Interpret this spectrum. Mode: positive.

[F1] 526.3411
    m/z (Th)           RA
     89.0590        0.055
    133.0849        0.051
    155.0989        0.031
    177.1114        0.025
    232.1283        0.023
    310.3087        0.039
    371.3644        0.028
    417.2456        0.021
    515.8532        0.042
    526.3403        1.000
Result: Small ions: 89.0590 C4H9O2+. Elutes at 6.9 min.
